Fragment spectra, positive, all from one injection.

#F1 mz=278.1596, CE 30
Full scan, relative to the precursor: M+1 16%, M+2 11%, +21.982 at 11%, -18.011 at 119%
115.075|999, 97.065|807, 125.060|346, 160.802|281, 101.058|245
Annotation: Tentative composition C12H24NO6+. It comes off at 23 s.
Annotated peaks: 125.060 C7H9O2+; 115.075 C6H11O2+; 97.065 C6H9O+

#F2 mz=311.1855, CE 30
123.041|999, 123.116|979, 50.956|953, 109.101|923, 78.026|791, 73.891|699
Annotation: Tentative composition C17H27O5+. This scan alone may not settle the call. Much of the strong signal is not assigned to this ion. The spectrum may be mixed. It comes off at 23 s.

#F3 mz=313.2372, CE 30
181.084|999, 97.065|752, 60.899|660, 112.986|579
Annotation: The ion is C18H33O4+. This scan alone may not settle the call. Much of the strong signal is not assigned to this ion. The spectrum may be mixed. It comes off at 23 s.

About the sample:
Organism: Caenorhabditis elegans
MS platform: Thermo Orbitrap ID-X Tribrid
Study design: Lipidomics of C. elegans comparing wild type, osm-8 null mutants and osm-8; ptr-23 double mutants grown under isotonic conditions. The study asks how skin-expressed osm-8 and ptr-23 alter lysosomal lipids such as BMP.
This injection: genotype: osm-8(dr170) mutant; medium: NGM plates with OP50, 51 mM NaCl; time: day 1 adult; method: positive mode lipidomics, C18; material: whole worms (day 1 adults)
Study: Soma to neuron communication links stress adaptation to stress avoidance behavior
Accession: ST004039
